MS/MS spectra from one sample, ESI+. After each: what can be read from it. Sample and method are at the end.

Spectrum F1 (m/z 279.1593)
73.0644 8 C4H9O+
95.0849 16 C7H11+
104.8809 9
107.0853 8 C8H11+
109.1002 20 C8H13+
145.0848 9 C7H13O3+
145.1000 12 C11H13+
147.1153 9 C11H15+
149.0222 12 C8H5O3+
152.0231 8
159.1158 8 C12H15+
173.0943 9 C12H13O+
189.1255 9 C13H17O+ (C3H6O3 lost)
201.0898 8 C13H13O2+ (C3H10O2 lost)
201.1257 13 C14H17O+ (C2H6O3 lost)
201.1644 8
204.0424 32
205.0838 9 C12H13O3+ (C4H10O lost)
205.1214 20 C13H17O2+ (C3H6O2 lost)
215.1046 9 C14H15O2+ (C2H8O2 lost)
219.1008 20 C13H15O3+ (C3H8O lost)
219.1371 21 C14H19O2+ (C2H4O2 lost)
219.1740 10
233.0672 25
233.1146 14 C14H17O3+ (C2H6O lost)
233.1508 17 C15H21O2+ (CH2O2 lost)
243.2092 8
245.2136 8
247.0944 12
247.1307 21 C15H19O3+ (CH4O lost)
247.1673 29
251.0779 17
261.1099 11
261.1478 23 C16H21O3+ (H2O lost)
261.1822 13
279.1567 100 precursor
Call: Ion formula C16H23O4+; adduct and structure open. (p = 0.96). RT 2.0 min.

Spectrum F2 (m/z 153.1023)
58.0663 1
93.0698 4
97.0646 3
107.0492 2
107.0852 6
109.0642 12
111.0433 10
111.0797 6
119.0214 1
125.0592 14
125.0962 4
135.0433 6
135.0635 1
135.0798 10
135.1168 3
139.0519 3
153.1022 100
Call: Ion formula C8H13N2O+; adduct and structure open. RT 2.3 min.

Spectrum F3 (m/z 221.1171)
77.0507 2
95.0847 2 C7H11+
105.0695 3 C8H9+
107.0853 2 C8H11+
107.1268 2
119.0850 4 C9H11+
133.0645 2 C9H9O+ (C4H8O2 lost)
133.1008 5 C10H13+ (C3H4O3 lost)
137.0588 3 C8H9O2+ (C5H8O lost)
137.0945 2 C9H13O+ (C4H4O2 lost)
147.0433 2 C9H7O2+ (C4H10O lost)
147.0799 12 C10H11O+ (C3H6O2 lost)
147.1163 6 C11H15+ (C2H2O3 lost)
161.0585 6 C10H9O2+ (C3H8O lost)
161.0954 17 C11H13O+ (C2H4O2 lost)
161.1320 9
163.0393 2 C9H7O3+ (C4H10 lost)
163.0758 3 C10H11O2+ (C3H6O lost)
165.0539 22 C9H9O3+ (C4H8 lost)
165.0910 2 C10H13O2+ (C3H4O lost)
175.0749 4 C11H11O2+ (C2H6O lost)
175.1113 9 C12H15O+ (CH2O2 lost)
175.1477 4
179.0694 4 C10H11O3+ (C3H6 lost)
179.1057 15 C11H15O2+ (C2H2O lost)
180.2258 2
189.0544 2
189.0903 9 C12H13O2+ (CH4O lost)
189.1269 2
193.0853 3 C11H13O3+ (C2H4 lost)
193.1007 2
193.1218 5 C12H17O2+ (CO lost)
203.0703 5
203.1052 10 C13H15O2+ (H2O lost)
203.1415 7
221.1150 100 precursor
Call: Ion formula C13H17O3+; adduct and structure open. This scan alone may not settle the call. (p = 0.98). RT 2.8 min.

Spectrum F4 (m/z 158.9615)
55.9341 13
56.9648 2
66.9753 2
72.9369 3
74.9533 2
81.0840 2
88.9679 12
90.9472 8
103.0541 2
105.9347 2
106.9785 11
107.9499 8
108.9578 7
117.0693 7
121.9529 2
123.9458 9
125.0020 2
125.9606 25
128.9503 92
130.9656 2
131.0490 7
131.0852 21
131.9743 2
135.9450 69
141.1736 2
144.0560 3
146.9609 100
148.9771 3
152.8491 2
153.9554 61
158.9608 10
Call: Likely inorganic or metal-containing ion. (p = 0.80). RT 2.1 min.

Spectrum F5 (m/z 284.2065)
62.9744 6
89.0593 50 C4H9O2+
133.0853 67 C6H13O3+
138.8428 7
140.9088 6
151.0952 15 C6H15O4+
177.1106 13
235.9266 6
236.1292 7
239.1479 100 C10H23O6+ (C2H7N lost)
252.1240 11
252.1573 7
257.2171 6
Call: Likely formula C12H26O6 ([M+NH4]+, ion C12H30NO6+). (p = 0.89). RT 2.6 min.
Possible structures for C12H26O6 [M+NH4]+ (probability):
  3,6,9,12,15-Pentaoxaheptadecan-1-ol, CCOCCOCCOCCOCCOCCO, p=0.51
  something else, p=0.49

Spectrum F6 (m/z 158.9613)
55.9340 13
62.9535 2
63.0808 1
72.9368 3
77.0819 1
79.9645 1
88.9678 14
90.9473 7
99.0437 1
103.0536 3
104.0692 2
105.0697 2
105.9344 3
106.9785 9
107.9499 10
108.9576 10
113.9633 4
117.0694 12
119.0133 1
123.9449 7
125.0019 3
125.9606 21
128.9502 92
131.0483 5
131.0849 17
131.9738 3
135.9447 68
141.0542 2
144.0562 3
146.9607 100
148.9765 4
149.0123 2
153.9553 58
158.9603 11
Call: Likely inorganic or metal-containing ion. (p = 0.80). RT 1.3 min.

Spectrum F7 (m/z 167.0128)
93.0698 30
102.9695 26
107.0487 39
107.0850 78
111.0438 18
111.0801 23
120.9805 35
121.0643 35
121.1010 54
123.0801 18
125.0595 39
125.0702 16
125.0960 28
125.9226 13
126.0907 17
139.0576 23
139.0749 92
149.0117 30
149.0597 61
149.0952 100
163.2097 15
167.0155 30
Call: Unknown. RT 2.9 min.

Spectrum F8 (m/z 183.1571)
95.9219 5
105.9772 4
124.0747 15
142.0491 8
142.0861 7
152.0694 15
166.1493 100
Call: Unassigned. RT 3.0 min.

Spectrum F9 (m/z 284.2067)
57.0603 6
75.1022 6
79.8834 6
84.9620 6
89.0592 75 C4H9O2+
90.0627 5
91.0656 6
105.0842 7
107.0694 10 C4H11O3+
133.0853 85 C6H13O3+
134.0887 10
151.0964 10 C6H15O4+
177.1117 16
182.1506 7
204.2208 7
208.8921 7
214.0789 7
224.1290 11
237.8289 6
239.1479 100 C10H23O6+ (C2H7N lost)
243.3077 6
252.1212 10
252.1591 7
267.2455 8
275.9466 6
280.0970 7
Call: Tentative composition C12H30NO6+. This scan alone may not settle the call. (p = 0.75). RT 1.7 min.

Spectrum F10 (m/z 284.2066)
50.0322 7
71.0847 6 C5H11+
73.9766 6
89.0590 67 C4H9O2+
107.0694 9 C4H11O3+
133.0852 78 C6H13O3+
134.0880 9
151.0956 11 C6H15O4+
161.8679 6
177.1116 14
183.9074 6
184.0103 7
189.0496 5
194.2032 6
198.7817 5
206.9620 6
224.1283 6
239.1477 100 C10H23O6+ (C2H7N lost)
269.8336 6
Call: Likely formula C12H26O6 ([M+NH4]+, ion C12H30NO6+). Likely class: Organooxygen compounds. (p = 0.90). RT 1.3 min.
Possible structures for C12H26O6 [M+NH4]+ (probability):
  3,6,9,12,15-Pentaoxaheptadecan-1-ol, CCOCCOCCOCCOCCOCCO, p=0.51
  something else, p=0.49

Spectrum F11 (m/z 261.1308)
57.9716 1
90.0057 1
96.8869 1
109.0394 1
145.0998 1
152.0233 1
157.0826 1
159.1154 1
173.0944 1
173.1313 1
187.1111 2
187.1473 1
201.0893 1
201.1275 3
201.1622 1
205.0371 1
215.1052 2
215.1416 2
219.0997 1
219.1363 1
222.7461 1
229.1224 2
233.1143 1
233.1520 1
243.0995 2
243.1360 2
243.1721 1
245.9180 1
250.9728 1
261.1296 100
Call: Ion formula C10H22NaO6+; adduct and structure open. Another ion of the same compound would help confirm this. RT 2.0 min.

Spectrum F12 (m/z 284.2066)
61.0074 5
74.1041 6
79.9076 7
80.0555 6
80.9217 6
89.0592 57 C4H9O2+
90.0624 12
111.0852 6
114.8670 7
133.0854 79 C6H13O3+
133.9467 6
134.0880 11
152.0959 7
177.1110 17
239.1478 100 C10H23O6+ (C2H7N lost)
249.9745 7
252.1207 8
280.6887 7
Call: Tentative composition C12H30NO6+. The call may need more than this one scan. (p = 0.64). RT 3.0 min.

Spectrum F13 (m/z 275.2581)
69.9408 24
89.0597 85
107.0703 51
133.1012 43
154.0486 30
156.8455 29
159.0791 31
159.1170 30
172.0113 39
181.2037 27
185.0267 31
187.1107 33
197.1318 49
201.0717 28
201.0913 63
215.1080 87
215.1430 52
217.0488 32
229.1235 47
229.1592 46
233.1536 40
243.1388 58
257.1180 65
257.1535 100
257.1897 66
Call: Fragments with one fitting formula: 107.0703 C4H11O3+, 89.0597 C4H9O2+. Often a marker: 89.0597 (polyethylene glycol unit); isomers are possible. RT 1.1 min.

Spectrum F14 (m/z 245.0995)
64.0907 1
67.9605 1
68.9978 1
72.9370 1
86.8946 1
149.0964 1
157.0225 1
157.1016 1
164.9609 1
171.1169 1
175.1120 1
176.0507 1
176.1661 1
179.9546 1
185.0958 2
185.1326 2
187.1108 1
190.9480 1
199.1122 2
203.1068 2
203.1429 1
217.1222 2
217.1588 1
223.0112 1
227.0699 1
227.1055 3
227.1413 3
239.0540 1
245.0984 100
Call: Fragments with one fitting formula: 171.1169 C13H15+. RT 2.9 min.

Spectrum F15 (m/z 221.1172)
64.9400 1
105.0693 2 C8H9+
109.0637 2 C7H9O+
119.0846 3 C9H11+
123.0796 2 C8H11O+ (C5H6O2 lost)
133.0637 2 C9H9O+ (C4H8O2 lost)
133.1006 5 C10H13+ (C3H4O3 lost)
135.0785 1
137.0585 3 C8H9O2+ (C5H8O lost)
137.0954 2 C9H13O+ (C4H4O2 lost)
147.0800 12 C10H11O+ (C3H6O2 lost)
147.1158 6 C11H15+ (C2H2O3 lost)
151.0739 2 C9H11O2+ (C4H6O lost)
157.1006 2 C12H13+ (CH2O2 + H2O lost)
161.0597 5 C10H9O2+ (C3H8O lost)
161.0954 15 C11H13O+ (C2H4O2 lost)
161.1318 7
163.0743 2 C10H11O2+ (C3H6O lost)
163.1109 1 C11H15O+ (C2H2O2 lost)
165.0541 20 C9H9O3+ (C4H8 lost)
165.0894 2 C10H13O2+ (C3H4O lost)
175.0739 3 C11H11O2+ (C2H6O lost)
175.1115 9 C12H15O+ (CH2O2 lost)
175.1476 5
179.0700 5 C10H11O3+ (C3H6 lost)
179.1059 19 C11H15O2+ (C2H2O lost)
189.0529 2
189.0904 7 C12H13O2+ (CH4O lost)
189.1255 1
193.0847 3 C11H13O3+ (C2H4 lost)
193.1225 5 C12H17O2+ (CO lost)
193.1572 4
203.0694 6
203.1060 11 C13H15O2+ (H2O lost)
203.1425 6
221.1155 100 precursor
Call: Ion formula C13H17O3+; adduct and structure open. This scan alone may not settle the call. (p = 0.98). RT 1.2 min.

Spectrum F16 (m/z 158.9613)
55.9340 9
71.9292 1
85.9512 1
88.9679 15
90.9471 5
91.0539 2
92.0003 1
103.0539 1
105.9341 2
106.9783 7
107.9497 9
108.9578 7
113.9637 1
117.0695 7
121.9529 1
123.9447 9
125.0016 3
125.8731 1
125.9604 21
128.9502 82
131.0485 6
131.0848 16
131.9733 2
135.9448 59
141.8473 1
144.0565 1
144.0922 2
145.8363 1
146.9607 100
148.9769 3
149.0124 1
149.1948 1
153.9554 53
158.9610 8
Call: Likely inorganic or metal-containing ion. (p = 0.80). RT 0.9 min.

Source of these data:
MS platform: LTQ Orbitrap Elite
Study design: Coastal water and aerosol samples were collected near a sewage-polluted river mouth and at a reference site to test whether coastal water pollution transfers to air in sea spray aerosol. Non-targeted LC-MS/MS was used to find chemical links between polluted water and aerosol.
Run type: blank
Dataset: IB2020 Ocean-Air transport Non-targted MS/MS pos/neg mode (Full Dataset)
